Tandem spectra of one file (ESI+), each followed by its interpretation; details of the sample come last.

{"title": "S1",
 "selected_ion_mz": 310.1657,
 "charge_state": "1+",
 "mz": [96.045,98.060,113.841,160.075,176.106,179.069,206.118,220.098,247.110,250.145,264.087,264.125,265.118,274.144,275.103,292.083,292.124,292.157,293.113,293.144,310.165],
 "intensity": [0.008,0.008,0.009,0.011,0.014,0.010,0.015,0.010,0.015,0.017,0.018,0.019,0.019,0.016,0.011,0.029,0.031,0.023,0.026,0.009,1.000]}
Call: Tentative composition C16H24NO5+. Another ion of the same compound would help confirm this. Elutes at 73 s.

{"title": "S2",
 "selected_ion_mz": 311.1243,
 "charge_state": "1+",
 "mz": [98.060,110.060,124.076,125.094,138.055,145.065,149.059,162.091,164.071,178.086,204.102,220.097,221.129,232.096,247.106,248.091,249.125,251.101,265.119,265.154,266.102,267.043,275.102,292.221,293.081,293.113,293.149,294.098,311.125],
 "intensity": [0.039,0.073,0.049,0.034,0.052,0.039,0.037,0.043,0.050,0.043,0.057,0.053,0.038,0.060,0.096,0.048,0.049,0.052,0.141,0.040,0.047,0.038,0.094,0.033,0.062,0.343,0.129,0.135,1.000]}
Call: Ion C14H19N2O6+, likely [M+H]+ of C14H18N2O6; structure open. Estimated probability 0.85. Elutes at 77 s.
Annotated peaks: m/z 98.060 C5H8NO+; m/z 110.060 C6H8NO+; m/z 124.076 C7H10NO+; m/z 138.055 C7H8NO2+; m/z 145.065 C10H9O+; m/z 149.059 C9H9O2+; m/z 162.091 C10H12NO+; m/z 164.071 C9H10NO2+; m/z 178.086 C10H12NO2+; m/z 204.102 C12H14NO2+; m/z 220.097 C12H14NO3+; m/z 221.129 C12H17N2O2+; m/z 232.096 C13H14NO3+; m/z 248.091 C13H14NO4+; m/z 265.119 C13H17N2O4+; m/z 266.102 C13H16NO5+; m/z 275.102 C14H15N2O4+; m/z 293.113 C14H17N2O5+; m/z 294.098 C14H16NO6+; m/z 311.125 C14H19N2O6+ precursor

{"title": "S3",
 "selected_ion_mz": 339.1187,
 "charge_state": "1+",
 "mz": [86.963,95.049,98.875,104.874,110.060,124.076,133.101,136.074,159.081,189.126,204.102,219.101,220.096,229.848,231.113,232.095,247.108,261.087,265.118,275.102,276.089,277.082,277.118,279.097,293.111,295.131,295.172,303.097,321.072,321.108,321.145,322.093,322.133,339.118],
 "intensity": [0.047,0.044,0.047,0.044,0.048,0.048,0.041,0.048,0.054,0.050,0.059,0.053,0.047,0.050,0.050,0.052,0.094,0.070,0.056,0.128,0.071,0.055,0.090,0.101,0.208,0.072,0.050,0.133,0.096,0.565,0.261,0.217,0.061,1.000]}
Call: Ion C15H19N2O7+, likely [M+H]+ of C15H18N2O7; structure open. Estimated probability 0.84. Elutes at 77 s.
Annotated peaks: m/z 95.049 C6H7O+; m/z 110.060 C6H8NO+; m/z 124.076 C7H10NO+; m/z 133.101 C10H13+; m/z 159.081 C11H11O+; m/z 204.102 C12H14NO2+; m/z 219.101 C13H15O3+; m/z 220.096 C12H14NO3+; m/z 231.113 C13H15N2O2+; m/z 247.108 C13H15N2O3+; m/z 261.087 C13H13N2O4+; m/z 265.118 C13H17N2O4+; m/z 275.102 C14H15N2O4+; m/z 277.082 C13H13N2O5+; m/z 277.118 C14H17N2O4+; m/z 279.097 C13H15N2O5+; m/z 303.097 C15H15N2O5+; m/z 321.108 C15H17N2O6+; m/z 322.093 C15H16NO7+; m/z 339.118 C15H19N2O7+ precursor

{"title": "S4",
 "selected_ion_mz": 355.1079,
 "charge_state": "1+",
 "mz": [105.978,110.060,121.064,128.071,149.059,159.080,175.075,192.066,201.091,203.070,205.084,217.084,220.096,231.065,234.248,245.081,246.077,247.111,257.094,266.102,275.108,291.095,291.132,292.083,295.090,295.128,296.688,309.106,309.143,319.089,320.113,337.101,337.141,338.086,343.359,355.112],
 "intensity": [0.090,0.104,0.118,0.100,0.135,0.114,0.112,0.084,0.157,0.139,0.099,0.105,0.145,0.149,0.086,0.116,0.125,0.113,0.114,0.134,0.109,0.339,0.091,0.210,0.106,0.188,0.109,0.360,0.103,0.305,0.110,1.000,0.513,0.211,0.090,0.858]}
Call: Small ions: 128.071 C6H10NO2+, 110.060 C6H8NO+. No confident formula. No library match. Elutes at 77 s.

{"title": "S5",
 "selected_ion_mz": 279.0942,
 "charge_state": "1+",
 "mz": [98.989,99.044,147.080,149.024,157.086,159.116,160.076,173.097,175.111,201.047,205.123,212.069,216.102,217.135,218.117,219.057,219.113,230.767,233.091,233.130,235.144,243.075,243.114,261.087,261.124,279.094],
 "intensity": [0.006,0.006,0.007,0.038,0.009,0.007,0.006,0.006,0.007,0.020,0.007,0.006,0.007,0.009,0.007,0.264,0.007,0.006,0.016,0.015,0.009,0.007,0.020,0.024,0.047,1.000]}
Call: Tentative composition C18H16OP+. Elutes at 79 s.

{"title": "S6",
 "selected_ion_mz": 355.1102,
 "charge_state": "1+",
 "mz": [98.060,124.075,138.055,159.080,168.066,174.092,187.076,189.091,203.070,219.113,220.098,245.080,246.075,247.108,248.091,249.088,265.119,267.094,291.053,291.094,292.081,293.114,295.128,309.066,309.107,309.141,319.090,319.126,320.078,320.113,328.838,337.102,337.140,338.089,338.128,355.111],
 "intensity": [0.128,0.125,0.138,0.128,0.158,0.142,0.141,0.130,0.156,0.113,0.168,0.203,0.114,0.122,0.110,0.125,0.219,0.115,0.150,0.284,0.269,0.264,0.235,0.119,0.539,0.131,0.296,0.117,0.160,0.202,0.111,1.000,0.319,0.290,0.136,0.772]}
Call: Mass differences fit 2 H2O to 319.090, CH2O2 + H2O to 291.094. Small ions: 168.066 C8H10NO3+, 138.055 C7H8NO2+, 98.060 C5H8NO+. No confident formula. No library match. Elutes at 81 s.

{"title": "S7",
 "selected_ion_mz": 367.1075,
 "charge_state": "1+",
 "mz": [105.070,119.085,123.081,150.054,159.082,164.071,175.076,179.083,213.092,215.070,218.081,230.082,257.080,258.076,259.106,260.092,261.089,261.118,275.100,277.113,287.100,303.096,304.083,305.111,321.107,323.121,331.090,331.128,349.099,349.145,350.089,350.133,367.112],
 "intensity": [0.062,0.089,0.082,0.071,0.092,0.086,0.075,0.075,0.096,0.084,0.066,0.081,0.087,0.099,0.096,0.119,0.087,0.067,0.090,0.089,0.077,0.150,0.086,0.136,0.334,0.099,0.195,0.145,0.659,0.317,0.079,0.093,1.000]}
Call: Small ions: 123.081 C8H11O+, 119.085 C9H11+, 105.070 C8H9+. No confident formula. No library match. Elutes at 81 s.

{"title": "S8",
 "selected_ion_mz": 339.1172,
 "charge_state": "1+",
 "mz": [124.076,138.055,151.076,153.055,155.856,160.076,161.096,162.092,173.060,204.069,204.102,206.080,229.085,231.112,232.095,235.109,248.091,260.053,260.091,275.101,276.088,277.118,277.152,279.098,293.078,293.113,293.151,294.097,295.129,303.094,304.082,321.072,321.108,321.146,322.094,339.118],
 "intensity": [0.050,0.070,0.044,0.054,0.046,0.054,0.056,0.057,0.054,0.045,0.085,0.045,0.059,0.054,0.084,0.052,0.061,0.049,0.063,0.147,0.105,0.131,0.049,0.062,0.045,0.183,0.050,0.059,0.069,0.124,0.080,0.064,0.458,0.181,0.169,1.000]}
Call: Ion C15H19N2O7+, likely [M+H]+ of C15H18N2O7; structure open. Estimated probability 0.85. Elutes at 82 s.
Annotated peaks: m/z 124.076 C7H10NO+; m/z 138.055 C7H8NO2+; m/z 151.076 C9H11O2+; m/z 153.055 C8H9O3+; m/z 160.076 C10H10NO+; m/z 161.096 C11H13O+; m/z 162.092 C10H12NO+; m/z 173.060 C11H9O2+; m/z 204.102 C12H14NO2+; m/z 229.085 C14H13O3+; m/z 231.112 C13H15N2O2+; m/z 235.109 C12H15N2O3+; m/z 248.091 C13H14NO4+; m/z 260.091 C14H14NO4+; m/z 275.101 C11H17NO7+•; m/z 276.088 C14H14NO5+; m/z 277.118 C14H17N2O4+; m/z 279.098 C13H15N2O5+; m/z 293.113 C14H17N2O5+; m/z 294.097 C14H16NO6+; m/z 295.129 C14H19N2O5+; m/z 304.082 C15H14NO6+; m/z 321.108 C15H17N2O6+; m/z 339.118 C15H19N2O7+ precursor

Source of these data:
Source given for the study: environmental samples
Mass spectrometer: Q Exactive
Run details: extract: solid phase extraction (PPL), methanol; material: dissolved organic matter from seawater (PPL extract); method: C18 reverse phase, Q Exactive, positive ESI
Dataset: Lab ETNP 2017 and 2018
Tags: DOM, marine metabolomes
MassIVE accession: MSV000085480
